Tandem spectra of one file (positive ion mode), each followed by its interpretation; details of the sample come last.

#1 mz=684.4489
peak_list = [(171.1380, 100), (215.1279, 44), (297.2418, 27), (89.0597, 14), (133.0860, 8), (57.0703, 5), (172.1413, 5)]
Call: Small ions: 171.1380 C10H19O2+, 89.0597 C4H9O2+, 57.0703 C4H9+. Ranked ion formulas (unconfirmed): C40H62NO8+ (score 0.09, explains 90%). RT 371 s.

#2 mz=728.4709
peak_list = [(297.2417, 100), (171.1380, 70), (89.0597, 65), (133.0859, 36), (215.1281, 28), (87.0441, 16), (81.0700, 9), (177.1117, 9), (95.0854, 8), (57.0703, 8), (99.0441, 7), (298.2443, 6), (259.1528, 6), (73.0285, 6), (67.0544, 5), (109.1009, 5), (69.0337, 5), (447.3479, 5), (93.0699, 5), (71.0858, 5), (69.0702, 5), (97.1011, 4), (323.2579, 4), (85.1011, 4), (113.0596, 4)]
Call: Small ions: 171.1380 C10H19O2+, 109.1009 C8H13+, 99.0441 C5H7O2+, 95.0854 C7H11+, 89.0597 C4H9O2+, 87.0441 C4H7O2+, 81.0700 C6H9+, 73.0285 C3H5O2+, 67.0544 C5H7+, 57.0703 C4H9+. Ranked ion formulas (unconfirmed): C35H71NO12P+ (score 0.41, explains 97%); C42H66NO9+ (score 0.12, explains 97%); C40H67NNaO9+ (score 0.08, explains 97%). RT 371 s.

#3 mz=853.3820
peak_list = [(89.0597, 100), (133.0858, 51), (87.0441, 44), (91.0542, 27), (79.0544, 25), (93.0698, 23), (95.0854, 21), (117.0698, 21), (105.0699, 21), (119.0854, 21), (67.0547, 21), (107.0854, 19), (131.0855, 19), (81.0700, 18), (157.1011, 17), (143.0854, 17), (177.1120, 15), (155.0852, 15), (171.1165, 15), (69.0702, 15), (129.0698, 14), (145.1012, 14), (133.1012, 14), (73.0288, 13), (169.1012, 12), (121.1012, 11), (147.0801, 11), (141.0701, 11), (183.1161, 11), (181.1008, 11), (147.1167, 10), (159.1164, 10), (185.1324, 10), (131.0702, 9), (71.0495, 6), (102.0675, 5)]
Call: Small ions: 171.1165 C13H15+, 169.1012 C13H13+, 159.1164 C12H15+, 157.1011 C12H13+, 155.0852 C12H11+, 147.1167 C11H15+, 145.1012 C11H13+, 143.0854 C11H11+, 141.0701 C11H9+, 131.0855 C10H11+, 131.0702 C6H11O3+, 129.0698 C10H9+, 121.1012 C9H13+, 119.0854 C9H11+, 117.0698 C9H9+, 107.0854 C8H11+, 105.0699 C8H9+, 95.0854 C7H11+, 93.0698 C7H9+, 91.0542 C7H7+, 89.0597 C4H9O2+, 87.0441 C4H7O2+, 81.0700 C6H9+, 79.0544 C6H7+, 73.0288 C3H5O2+, 71.0495 C4H7O+, 69.0702 C5H9+, 67.0547 C5H7+. RT 372 s.

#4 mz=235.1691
peak_list = [(235.1691, 100, "C15H23O2+ precursor"), (179.1065, 26, "C11H15O2+ (*c1cc(C=O)cc(C(C)(C)C)c1O)"), (57.0703, 17, "C4H9+ (*C(C)(C)C)"), (123.0441, 1, "C7H7O2+ loss of C8H16"), (180.1098, 1)]
Call: Likely 3,5-Ditert-butyl-4-hydroxybenzaldehyde, CC(C)(C)c1cc(C=O)cc(C(C)(C)C)c1O (C15H22O2, [M+H]+). Estimated probability 0.88. RT 372 s.
Structure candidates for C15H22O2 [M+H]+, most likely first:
- 3,5-Ditert-butyl-4-hydroxybenzaldehyde, CC(C)(C)c1cc(C=O)cc(C(C)(C)C)c1O (88%)
- 3,5-Di-tert-butylsalicylaldehyde, CC(C)(C)c1cc(C=O)c(O)c(C(C)(C)C)c1 (6%)
- not listed (6%)

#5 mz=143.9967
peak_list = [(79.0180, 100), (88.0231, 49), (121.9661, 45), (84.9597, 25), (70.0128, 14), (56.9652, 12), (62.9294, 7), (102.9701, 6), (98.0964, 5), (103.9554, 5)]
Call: Reads as inorganic or metal-containing ion. This scan alone may not settle the call. Estimated probability 0.78. RT 374 s.

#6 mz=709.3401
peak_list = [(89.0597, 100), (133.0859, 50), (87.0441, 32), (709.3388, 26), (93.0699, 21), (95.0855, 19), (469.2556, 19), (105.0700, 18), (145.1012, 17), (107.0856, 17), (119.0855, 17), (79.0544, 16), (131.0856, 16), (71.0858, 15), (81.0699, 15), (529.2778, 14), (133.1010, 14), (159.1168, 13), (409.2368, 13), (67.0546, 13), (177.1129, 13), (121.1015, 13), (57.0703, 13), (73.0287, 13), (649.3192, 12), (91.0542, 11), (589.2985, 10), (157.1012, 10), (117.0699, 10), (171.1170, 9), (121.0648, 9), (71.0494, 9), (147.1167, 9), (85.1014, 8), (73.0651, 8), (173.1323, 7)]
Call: Neutral losses: C2H4O2 to 649.3192, C6H12O6 to 529.2778. Small ions: 173.1323 C13H17+, 171.1170 C13H15+, 159.1168 C12H15+, 157.1012 C12H13+, 147.1167 C11H15+, 145.1012 C11H13+, 131.0856 C10H11+, 121.1015 C9H13+, 121.0648 C8H9O+, 119.0855 C9H11+, 117.0699 C9H9+, 107.0856 C8H11+, 105.0700 C8H9+, 95.0855 C7H11+, 93.0699 C7H9+, 91.0542 C7H7+, 89.0597 C4H9O2+, 87.0441 C4H7O2+, 85.1014 C6H13+, 81.0699 C6H9+, 79.0544 C6H7+, 73.0651 C4H9O+, 73.0287 C3H5O2+, 71.0858 C5H11+, 71.0494 C4H7O+, 67.0546 C5H7+, 57.0703 C4H9+. RT 374 s.

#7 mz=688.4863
peak_list = [(89.0598, 100, "C4H9O2+"), (213.1850, 74, "C13H25O2+"), (133.0860, 49), (87.0441, 29, "C4H7O2+"), (71.0857, 20, "C5H11+"), (73.0287, 18, "C3H5O2+"), (282.2502, 18), (177.1119, 17, "C8H17O4+"), (281.2475, 16, "C18H33O2+"), (73.0651, 10, "C4H9O+"), (227.2005, 9, "C14H27O2+"), (57.0703, 9, "C4H9+"), (81.0700, 9, "C6H9+"), (95.0854, 8, "C7H11+"), (93.0699, 8, "C7H9+"), (447.3477, 7), (102.0674, 7), (121.0647, 7, "C8H9O+"), (80.0546, 7), (71.0494, 6, "C4H7O+"), (117.0910, 6, "C6H13O2+"), (91.0542, 6, "C7H7+"), (131.0703, 6, "C6H11O3+"), (85.1011, 6, "C6H13+"), (90.0631, 6), (107.0855, 5, "C8H11+"), (79.0543, 5, "C6H7+"), (214.1880, 5), (67.0546, 5, "C5H7+"), (119.0857, 5, "C9H11+"), (113.0596, 5, "C6H9O2+"), (311.2364, 4, "C22H31O+"), (145.1010, 4, "C11H13+"), (95.0490, 4, "C6H7O+")]
Call: Likely formula C33H66O13 ([M+NH4]+, ion C33H70NO13+). Estimated probability 0.89. RT 374 s.
Structure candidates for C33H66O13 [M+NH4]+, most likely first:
- CCCCCCCCCCC(=O)OCCOCCOCCOCCOCCOCCOCCOCCOCCOCCOCCO (in silico) (19%)
- not listed (81%)

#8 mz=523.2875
peak_list = [(523.2874, 100, "C26H44NaO9+ precursor"), (463.2675, 56, "C24H40NaO7+ loss of C2H4O2"), (403.2458, 38, "C22H36NaO5+ loss of C4H8O4"), (343.2244, 29, "C20H32NaO3+ loss of C6H12O6"), (89.0597, 24, "C4H9O2+"), (95.0855, 15, "C7H11+"), (227.2006, 14, "C14H27O2+"), (81.0700, 13, "C6H9+"), (121.1012, 12, "C9H13+"), (93.0698, 12, "C7H9+"), (87.0441, 12, "C4H7O2+"), (133.0860, 12), (203.1792, 11, "C15H23+"), (133.1010, 11), (135.1167, 10, "C10H15+"), (107.0855, 10, "C8H11+"), (119.0854, 9, "C9H11+"), (147.1166, 9, "C11H15+"), (145.1011, 9, "C11H13+"), (67.0546, 9, "C5H7+"), (105.0700, 9, "C8H9+"), (161.1324, 8, "C12H17+"), (109.1013, 8, "C8H13+"), (71.0858, 8, "C5H11+"), (149.1326, 7, "C11H17+"), (159.1169, 7, "C12H15+"), (464.2697, 7), (57.0703, 7, "C4H9+"), (131.0853, 6, "C10H11+"), (243.2106, 6, "C18H27+"), (283.2028, 6, "C18H28NaO+"), (187.1481, 6, "C14H19+"), (79.0543, 6, "C6H7+"), (261.2209, 6, "C18H29O+"), (91.0540, 5, "C7H7+"), (69.0701, 4, "C5H9+")]
Call: Likely formula C26H44O9 ([M+Na]+, ion C26H44NaO9+). Estimated probability 0.88. RT 374 s.

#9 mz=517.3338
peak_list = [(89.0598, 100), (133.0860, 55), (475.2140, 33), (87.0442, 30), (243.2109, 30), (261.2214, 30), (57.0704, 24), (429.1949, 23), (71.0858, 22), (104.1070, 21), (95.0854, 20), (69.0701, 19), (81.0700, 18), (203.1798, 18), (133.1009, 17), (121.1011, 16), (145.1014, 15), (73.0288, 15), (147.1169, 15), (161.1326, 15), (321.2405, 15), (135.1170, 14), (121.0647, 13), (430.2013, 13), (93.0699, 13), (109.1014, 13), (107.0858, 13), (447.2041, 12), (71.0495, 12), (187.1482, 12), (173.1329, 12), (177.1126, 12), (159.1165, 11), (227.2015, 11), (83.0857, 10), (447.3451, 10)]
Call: Small ions: 173.1329 C13H17+, 161.1326 C12H17+, 159.1165 C12H15+, 147.1169 C11H15+, 145.1014 C11H13+, 135.1170 C10H15+, 121.1011 C9H13+, 121.0647 C8H9O+, 109.1014 C8H13+, 107.0858 C8H11+, 104.1070 C5H14NO+, 95.0854 C7H11+, 93.0699 C7H9+, 89.0598 C4H9O2+, 87.0442 C4H7O2+, 83.0857 C6H11+, 81.0700 C6H9+, 73.0288 C3H5O2+, 71.0858 C5H11+, 71.0495 C4H7O+, 69.0701 C5H9+, 57.0704 C4H9+. RT 375 s.

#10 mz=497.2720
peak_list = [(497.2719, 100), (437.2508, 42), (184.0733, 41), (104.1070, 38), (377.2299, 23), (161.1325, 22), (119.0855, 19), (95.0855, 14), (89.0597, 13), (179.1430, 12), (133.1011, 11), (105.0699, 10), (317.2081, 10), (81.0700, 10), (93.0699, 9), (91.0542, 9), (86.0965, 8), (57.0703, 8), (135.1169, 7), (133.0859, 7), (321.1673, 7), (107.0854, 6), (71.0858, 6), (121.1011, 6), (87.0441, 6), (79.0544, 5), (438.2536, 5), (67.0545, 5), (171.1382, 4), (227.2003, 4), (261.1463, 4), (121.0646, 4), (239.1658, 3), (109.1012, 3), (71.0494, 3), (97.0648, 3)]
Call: Neutral losses: C2H4O2 to 437.2508, C6H12O6 to 317.2081. Small ions: 171.1382 C10H19O2+, 161.1325 C12H17+, 135.1169 C10H15+, 121.1011 C9H13+, 121.0646 C8H9O+, 119.0855 C9H11+, 109.1012 C8H13+, 107.0854 C8H11+, 105.0699 C8H9+, 104.1070 C5H14NO+, 97.0648 C6H9O+, 95.0855 C7H11+, 93.0699 C7H9+, 91.0542 C7H7+, 89.0597 C4H9O2+, 87.0441 C4H7O2+, 86.0965 C5H12N+, 81.0700 C6H9+, 79.0544 C6H7+, 71.0858 C5H11+, 71.0494 C4H7O+, 67.0545 C5H7+, 57.0703 C4H9+. RT 375 s.

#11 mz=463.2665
peak_list = [(463.2659, 100, "C24H40NaO7+ precursor"), (151.1118, 26, "C10H15O+"), (205.1951, 8, "C15H25+"), (297.2413, 6, "C18H33O3+ loss of C6H7NaO4"), (81.0337, 5, "C5H5O+"), (403.2471, 5, "C24H35O5+ loss of H5NaO2"), (121.1013, 5, "C9H13+"), (95.0855, 5, "C7H11+"), (69.0702, 5, "C5H9+"), (81.0701, 5, "C6H9+"), (149.1329, 5, "C11H17+"), (135.1166, 4, "C10H15+"), (343.2252, 4), (109.1012, 4, "C8H13+"), (107.0857, 4, "C8H11+"), (123.1166, 4, "C9H15+"), (93.0699, 3, "C7H9+"), (227.2007, 3, "C14H27O2+"), (89.0596, 3), (211.1326, 2, "C12H19O3+"), (57.0703, 2, "C4H9+"), (73.0649, 2, "C4H9O+"), (206.1989, 2), (67.0545, 2, "C5H7+"), (133.1010, 2), (426.3212, 2), (421.1921, 2), (55.0546, 2, "C4H7+"), (83.0856, 2, "C6H11+"), (163.1482, 2, "C12H19+"), (447.3460, 1), (147.1165, 1, "C11H15+")]
Call: Best ion formula, uncertain: C24H40NaO7+. This scan alone may not settle the call. Estimated probability 0.74. RT 376 s.

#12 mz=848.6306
peak_list = [(59.0496, 100, "C3H7O+"), (117.0910, 35, "C6H13O2+"), (175.1329, 10, "C9H19O3+"), (89.0598, 10, "C4H9O2+ (*COC(C)CO)"), (57.0340, 8, "C3H5O+"), (133.0860, 6), (87.0442, 6, "C4H7O2+"), (115.0754, 6, "C6H11O2+")]
Call: Likely CC(O)COC(C)COC(C)COC(C)COC(C)COC(C)COC(C)COC(C)COC(C)COC(C)COC(C)COC(C)COC(C)COC(C)CO (C42H86O15, [M+NH4]+). Class: Organooxygen compounds. Estimated probability 0.78. RT 376 s.
Structure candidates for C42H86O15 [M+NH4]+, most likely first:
- CC(O)COC(C)COC(C)COC(C)COC(C)COC(C)COC(C)COC(C)COC(C)COC(C)COC(C)COC(C)COC(C)COC(C)CO (78%)
- not listed (22%)

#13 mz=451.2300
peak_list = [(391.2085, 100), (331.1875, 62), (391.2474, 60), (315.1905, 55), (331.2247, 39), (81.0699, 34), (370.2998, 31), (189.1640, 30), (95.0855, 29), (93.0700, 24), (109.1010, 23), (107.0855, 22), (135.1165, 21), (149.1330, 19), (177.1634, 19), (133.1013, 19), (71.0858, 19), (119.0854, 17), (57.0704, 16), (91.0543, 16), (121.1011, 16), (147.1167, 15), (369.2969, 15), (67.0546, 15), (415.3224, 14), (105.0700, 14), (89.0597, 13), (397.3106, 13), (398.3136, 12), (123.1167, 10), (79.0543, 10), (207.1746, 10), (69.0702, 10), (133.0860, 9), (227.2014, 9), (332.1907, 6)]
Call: Neutral losses: C2H4O2 to 391.2085. Small ions: 149.1330 C11H17+, 147.1167 C11H15+, 135.1165 C10H15+, 123.1167 C9H15+, 121.1011 C9H13+, 119.0854 C9H11+, 109.1010 C8H13+, 107.0855 C8H11+, 105.0700 C8H9+, 95.0855 C7H11+, 93.0700 C7H9+, 91.0543 C7H7+, 89.0597 C4H9O2+, 81.0699 C6H9+, 79.0543 C6H7+, 71.0858 C5H11+, 69.0702 C5H9+, 67.0546 C5H7+, 57.0704 C4H9+. RT 378 s.

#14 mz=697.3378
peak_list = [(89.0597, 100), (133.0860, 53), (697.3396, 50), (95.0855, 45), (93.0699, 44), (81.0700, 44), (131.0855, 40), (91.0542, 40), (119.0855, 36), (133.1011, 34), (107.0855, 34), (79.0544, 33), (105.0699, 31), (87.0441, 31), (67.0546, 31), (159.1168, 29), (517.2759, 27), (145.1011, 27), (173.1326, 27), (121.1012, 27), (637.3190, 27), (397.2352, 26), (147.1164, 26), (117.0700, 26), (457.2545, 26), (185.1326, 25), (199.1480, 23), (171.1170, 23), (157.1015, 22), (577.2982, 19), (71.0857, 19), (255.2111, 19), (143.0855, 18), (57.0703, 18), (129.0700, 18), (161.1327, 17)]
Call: Neutral losses: C2H4O2 to 637.3190, C6H12O6 to 517.2759. Small ions: 173.1326 C13H17+, 171.1170 C13H15+, 161.1327 C12H17+, 159.1168 C12H15+, 157.1015 C12H13+, 147.1164 C11H15+, 145.1011 C11H13+, 143.0855 C11H11+, 131.0855 C10H11+, 129.0700 C10H9+, 121.1012 C9H13+, 119.0855 C9H11+, 117.0700 C9H9+, 107.0855 C8H11+, 105.0699 C8H9+, 95.0855 C7H11+, 93.0699 C7H9+, 91.0542 C7H7+, 89.0597 C4H9O2+, 87.0441 C4H7O2+, 81.0700 C6H9+, 79.0544 C6H7+, 71.0857 C5H11+, 67.0546 C5H7+, 57.0703 C4H9+. Ranked ion formulas (unconfirmed): C30H53N2O16+ (score 0.32, explains 100%). RT 378 s.

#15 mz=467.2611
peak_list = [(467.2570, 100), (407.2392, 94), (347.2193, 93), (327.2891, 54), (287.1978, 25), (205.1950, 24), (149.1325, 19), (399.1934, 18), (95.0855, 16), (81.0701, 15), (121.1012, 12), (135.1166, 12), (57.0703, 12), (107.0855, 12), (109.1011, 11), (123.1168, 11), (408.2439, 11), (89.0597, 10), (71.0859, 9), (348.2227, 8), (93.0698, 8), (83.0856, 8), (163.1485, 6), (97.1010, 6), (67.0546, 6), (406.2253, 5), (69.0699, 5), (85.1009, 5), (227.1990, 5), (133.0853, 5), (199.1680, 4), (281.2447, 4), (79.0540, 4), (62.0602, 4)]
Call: Neutral losses: C2H4O2 to 407.2392, C6H12O6 to 287.1978. Small ions: 163.1485 C12H19+, 149.1325 C11H17+, 135.1166 C10H15+, 123.1168 C9H15+, 121.1012 C9H13+, 109.1011 C8H13+, 107.0855 C8H11+, 97.1010 C7H13+, 95.0855 C7H11+, 93.0698 C7H9+, 89.0597 C4H9O2+, 85.1009 C6H13+, 83.0856 C6H11+, 81.0701 C6H9+, 71.0859 C5H11+, 69.0699 C5H9+, 67.0546 C5H7+, 57.0703 C4H9+. Ranked ion formulas (unconfirmed): C23H40NaO8+ (score 0.21, explains 88%). RT 379 s.

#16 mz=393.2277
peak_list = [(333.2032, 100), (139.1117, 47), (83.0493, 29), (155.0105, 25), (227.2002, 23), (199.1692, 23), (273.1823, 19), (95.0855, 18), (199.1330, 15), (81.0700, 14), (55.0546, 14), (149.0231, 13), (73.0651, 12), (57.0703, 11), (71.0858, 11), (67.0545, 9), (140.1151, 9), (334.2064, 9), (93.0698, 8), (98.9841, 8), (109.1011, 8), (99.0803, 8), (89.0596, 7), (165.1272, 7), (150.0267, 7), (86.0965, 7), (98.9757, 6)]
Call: Small ions: 165.1272 C11H17O+, 139.1117 C9H15O+, 109.1011 C8H13+, 99.0803 C6H11O+, 95.0855 C7H11+, 93.0698 C7H9+, 89.0596 C4H9O2+, 86.0965 C5H12N+, 83.0493 C5H7O+, 81.0700 C6H9+, 73.0651 C4H9O+, 71.0858 C5H11+, 67.0545 C5H7+, 57.0703 C4H9+, 55.0546 C4H7+. RT 380 s.

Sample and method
Source: Homo sapiens
Acquired on: Q Exactive
Study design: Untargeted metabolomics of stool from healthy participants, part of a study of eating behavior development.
Extract: ethanol-water (9:1)
Material: stool
Method: C18 RP-UHPLC, Q Exactive, positive mode
Clinical group: healthy
Study: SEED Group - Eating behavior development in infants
